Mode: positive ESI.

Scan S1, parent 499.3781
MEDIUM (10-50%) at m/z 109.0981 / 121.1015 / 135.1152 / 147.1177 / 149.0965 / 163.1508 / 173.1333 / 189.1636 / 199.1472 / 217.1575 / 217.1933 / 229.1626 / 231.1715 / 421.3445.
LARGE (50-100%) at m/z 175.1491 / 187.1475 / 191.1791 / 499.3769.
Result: The ion is C32H51O4+. tR 732 s.

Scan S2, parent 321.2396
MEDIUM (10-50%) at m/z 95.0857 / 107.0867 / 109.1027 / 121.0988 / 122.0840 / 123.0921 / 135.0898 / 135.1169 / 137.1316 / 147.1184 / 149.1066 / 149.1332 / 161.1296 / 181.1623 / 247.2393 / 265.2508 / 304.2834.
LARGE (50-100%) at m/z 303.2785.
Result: Neutral losses: C2H2O3 to 247.2393. Fragments with one fitting formula: 137.1316 C10H17+, 95.0857 C7H11+. No confident formula. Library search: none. tR 749 s.

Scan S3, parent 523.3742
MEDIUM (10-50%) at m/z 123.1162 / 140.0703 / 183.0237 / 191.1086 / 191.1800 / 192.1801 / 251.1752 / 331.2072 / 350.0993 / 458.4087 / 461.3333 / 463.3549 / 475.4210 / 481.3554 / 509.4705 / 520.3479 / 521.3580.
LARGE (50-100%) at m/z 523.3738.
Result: Best ion formula, uncertain: C32H52NaO4+. tR 751 s.

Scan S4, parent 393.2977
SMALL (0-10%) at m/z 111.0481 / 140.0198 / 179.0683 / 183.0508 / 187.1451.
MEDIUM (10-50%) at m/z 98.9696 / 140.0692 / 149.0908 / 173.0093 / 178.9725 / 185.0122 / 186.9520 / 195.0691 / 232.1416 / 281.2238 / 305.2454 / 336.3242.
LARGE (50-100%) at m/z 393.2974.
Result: Fragments with one fitting formula: 149.0908 C5H13N2O3+. No confident formula. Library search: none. tR 760 s.

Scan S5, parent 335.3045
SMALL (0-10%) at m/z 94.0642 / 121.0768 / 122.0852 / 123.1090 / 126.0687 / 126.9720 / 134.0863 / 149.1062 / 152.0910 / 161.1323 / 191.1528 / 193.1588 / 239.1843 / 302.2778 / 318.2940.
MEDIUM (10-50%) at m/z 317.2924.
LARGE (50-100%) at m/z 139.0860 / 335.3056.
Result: Neutral losses: H2O to 317.2924. Fragments with one fitting formula: 161.1323 C12H17+, 149.1062 C9H13N2+, 94.0642 C6H8N+. No confident formula. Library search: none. tR 765 s.

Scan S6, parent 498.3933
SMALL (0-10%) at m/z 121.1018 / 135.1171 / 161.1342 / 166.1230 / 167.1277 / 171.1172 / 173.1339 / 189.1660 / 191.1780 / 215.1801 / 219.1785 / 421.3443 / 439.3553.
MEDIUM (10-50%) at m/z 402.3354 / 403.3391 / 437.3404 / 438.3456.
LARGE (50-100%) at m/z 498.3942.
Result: Best ion formula, uncertain: C32H52NO3+. Estimated probability 0.79. tR 773 s.

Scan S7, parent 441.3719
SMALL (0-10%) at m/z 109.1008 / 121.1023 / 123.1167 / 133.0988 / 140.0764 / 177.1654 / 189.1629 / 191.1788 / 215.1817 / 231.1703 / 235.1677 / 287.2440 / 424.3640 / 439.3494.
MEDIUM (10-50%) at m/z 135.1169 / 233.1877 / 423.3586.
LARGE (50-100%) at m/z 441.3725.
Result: Fragment formulas: 235.1677 C15H23O2+, 189.1629 C14H21+, 135.1169 C10H15+. The ion is C30H49O2+. tR 777 s.

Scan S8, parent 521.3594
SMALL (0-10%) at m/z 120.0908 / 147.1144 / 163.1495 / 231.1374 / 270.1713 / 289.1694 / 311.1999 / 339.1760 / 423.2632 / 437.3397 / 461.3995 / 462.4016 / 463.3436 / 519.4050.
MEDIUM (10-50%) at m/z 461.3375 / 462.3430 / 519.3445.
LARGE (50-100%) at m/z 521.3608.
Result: Neutral losses: C2H4O2 to 461.3375. Best ion formula, uncertain: C32H50NaO4+. Estimated probability 0.84. tR 781 s.

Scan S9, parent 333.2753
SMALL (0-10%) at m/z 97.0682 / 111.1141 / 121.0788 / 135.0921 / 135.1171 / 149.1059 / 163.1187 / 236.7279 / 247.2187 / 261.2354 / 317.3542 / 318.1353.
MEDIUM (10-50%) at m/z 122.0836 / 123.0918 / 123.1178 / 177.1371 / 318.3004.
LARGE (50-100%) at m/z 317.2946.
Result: Fragments with one fitting formula: 123.0918 C7H11N2+. No confident formula. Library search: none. tR 794 s.

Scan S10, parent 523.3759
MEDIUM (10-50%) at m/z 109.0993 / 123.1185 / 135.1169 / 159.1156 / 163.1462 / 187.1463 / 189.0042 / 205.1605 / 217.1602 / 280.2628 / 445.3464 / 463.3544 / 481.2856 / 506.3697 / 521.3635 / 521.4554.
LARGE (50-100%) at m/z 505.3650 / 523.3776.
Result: Neutral losses: H2O to 505.3650, C2H4O2 to 463.3544. Assigned ions: 505.3650 C32H50NaO3+, 445.3464 C32H45O+, 159.1156 C12H15+. Best ion formula, uncertain: C32H52NaO4+. tR 809 s.

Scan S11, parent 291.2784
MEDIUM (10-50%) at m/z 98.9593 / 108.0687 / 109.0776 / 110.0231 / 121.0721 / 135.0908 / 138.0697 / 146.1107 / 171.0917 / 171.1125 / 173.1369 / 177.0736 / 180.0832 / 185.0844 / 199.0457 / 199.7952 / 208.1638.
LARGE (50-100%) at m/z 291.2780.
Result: Fragments with one fitting formula: 135.0908 C8H11N2+. No confident formula. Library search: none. tR 810 s.

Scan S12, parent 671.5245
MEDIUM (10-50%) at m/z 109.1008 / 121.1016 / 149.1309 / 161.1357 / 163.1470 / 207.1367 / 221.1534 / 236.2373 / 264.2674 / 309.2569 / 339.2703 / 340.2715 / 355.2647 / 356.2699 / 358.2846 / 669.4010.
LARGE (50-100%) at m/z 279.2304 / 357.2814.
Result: The ion is C42H71O6+. This scan alone may not settle the call. tR 810 s.

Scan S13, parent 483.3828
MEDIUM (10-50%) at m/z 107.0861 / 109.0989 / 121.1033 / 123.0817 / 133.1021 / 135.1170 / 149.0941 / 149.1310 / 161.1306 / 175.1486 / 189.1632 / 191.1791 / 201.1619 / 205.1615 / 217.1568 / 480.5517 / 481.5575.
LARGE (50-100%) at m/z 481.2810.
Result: Fragments: 191.1791 C14H23+, 189.1632 C14H21+, 175.1486 C13H19+, 135.1170 C10H15+, 107.0861 C8H11+. The ion is C32H51O3+. Some main peaks are unassigned, so the spectrum may be mixed. tR 811 s.

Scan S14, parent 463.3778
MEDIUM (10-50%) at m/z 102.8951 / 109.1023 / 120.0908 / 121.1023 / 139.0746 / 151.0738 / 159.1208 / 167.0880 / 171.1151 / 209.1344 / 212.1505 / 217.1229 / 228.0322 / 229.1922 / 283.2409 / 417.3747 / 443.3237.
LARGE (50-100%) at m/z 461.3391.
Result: Best ion formula, uncertain: C29H51O4+. Some main peaks are unassigned, so the spectrum may be mixed. tR 816 s.

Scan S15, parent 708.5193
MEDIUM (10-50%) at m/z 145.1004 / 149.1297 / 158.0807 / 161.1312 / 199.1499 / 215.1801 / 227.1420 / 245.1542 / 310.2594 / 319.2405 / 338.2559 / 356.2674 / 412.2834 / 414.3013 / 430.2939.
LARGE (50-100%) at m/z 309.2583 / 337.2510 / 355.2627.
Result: Fragments with one fitting formula: 161.1312 C12H17+, 145.1004 C11H13+. No confident formula. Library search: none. tR 819 s.

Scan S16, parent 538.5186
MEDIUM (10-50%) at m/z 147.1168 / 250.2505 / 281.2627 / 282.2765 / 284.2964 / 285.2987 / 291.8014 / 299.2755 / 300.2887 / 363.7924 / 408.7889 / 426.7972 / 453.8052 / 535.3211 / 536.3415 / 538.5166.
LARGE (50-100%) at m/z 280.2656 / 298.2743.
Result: Best ion formula, uncertain: C34H68NO3+. Some main peaks are unassigned, so the spectrum may be mixed. tR 827 s.

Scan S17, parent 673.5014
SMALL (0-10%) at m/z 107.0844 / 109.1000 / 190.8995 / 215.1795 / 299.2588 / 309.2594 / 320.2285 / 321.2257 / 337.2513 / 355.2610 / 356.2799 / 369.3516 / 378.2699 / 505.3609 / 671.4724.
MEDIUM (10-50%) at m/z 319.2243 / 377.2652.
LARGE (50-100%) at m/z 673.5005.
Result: Fragments with one fitting formula: 109.1000 C8H13+, 107.0844 C8H11+. No confident formula. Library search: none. tR 833 s.

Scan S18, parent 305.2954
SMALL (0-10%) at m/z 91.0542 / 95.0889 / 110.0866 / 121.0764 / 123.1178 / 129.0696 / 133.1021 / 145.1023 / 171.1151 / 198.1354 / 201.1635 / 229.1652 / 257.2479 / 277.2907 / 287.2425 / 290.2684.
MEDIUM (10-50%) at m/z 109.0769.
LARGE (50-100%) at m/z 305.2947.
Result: Fragments with one fitting formula: 91.0542 C7H7+. No confident formula. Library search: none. tR 834 s.

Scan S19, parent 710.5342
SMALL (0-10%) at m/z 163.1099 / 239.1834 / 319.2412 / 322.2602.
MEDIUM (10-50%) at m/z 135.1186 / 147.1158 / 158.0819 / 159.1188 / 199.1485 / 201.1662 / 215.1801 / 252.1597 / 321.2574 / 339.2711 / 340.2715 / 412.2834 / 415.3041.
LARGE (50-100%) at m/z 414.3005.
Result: Ion C44H72NO6+, likely [M+H]+ of C44H71NO6; structure open. Estimated probability 0.76. tR 835 s.
Possible structures for C44H71NO6 [M+H]+ (probability): 0.37 CCC=CCC=CCC=CCCCCCCCC(=O)OC1CCC2(C)C(CCC3C2CC(O)C2(C)C(C(C)CCC(=O)NCC(=O)O)CCC32)C1; 0.63 something else

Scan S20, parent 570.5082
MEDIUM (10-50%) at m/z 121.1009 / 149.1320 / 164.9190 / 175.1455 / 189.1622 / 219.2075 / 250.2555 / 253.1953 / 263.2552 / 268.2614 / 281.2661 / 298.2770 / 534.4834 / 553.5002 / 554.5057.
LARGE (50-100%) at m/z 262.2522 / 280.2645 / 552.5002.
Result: The ion is C34H68NO5+. This scan alone may not settle the call. tR 838 s.

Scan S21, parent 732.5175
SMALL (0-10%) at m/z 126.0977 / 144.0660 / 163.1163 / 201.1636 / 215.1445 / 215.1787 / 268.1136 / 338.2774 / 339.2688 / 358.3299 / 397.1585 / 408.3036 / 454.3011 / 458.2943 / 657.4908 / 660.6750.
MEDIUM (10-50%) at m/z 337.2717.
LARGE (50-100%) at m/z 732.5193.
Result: Fragments with one fitting formula: 144.0660 C6H10NO3+. No confident formula. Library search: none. tR 842 s.

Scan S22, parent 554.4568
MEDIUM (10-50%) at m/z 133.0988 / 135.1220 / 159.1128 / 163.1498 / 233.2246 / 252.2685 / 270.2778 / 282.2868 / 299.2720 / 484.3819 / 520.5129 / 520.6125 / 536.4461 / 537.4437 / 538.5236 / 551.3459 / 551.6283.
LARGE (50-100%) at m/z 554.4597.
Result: Neutral losses: H2O to 536.4461. No confident formula. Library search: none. tR 871 s.

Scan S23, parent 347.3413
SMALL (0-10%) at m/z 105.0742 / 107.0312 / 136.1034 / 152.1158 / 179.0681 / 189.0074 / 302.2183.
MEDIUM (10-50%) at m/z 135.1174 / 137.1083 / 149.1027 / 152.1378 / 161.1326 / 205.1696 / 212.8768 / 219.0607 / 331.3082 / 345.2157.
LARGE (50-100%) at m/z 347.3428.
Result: Fragments with one fitting formula: 161.1326 C12H17+, 135.1174 C10H15+. No confident formula. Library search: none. tR 875 s.

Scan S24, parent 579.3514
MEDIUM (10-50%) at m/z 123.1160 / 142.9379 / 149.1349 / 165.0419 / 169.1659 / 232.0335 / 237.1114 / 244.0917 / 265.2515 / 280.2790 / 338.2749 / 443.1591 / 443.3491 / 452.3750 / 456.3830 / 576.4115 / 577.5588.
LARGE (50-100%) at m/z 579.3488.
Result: Fragments with one fitting formula: 123.1160 C9H15+. No confident formula. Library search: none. tR 889 s.

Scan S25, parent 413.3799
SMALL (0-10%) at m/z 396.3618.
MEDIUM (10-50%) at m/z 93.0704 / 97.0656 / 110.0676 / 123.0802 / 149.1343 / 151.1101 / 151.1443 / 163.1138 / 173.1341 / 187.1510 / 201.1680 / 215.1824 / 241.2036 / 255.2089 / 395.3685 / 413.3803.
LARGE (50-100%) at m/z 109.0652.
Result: Neutral losses: H2O to 395.3685. Fragments with one fitting formula: 123.0802 C8H11O+, 109.0652 C7H9O+, 93.0704 C7H9+. No confident formula. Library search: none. tR 909 s.

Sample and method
Organisms in the study include: Homo sapiens, Rattus norvegicus
Acquired on: maXis
Preparation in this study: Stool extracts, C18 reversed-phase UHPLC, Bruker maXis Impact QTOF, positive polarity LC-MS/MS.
Material: stool
Method: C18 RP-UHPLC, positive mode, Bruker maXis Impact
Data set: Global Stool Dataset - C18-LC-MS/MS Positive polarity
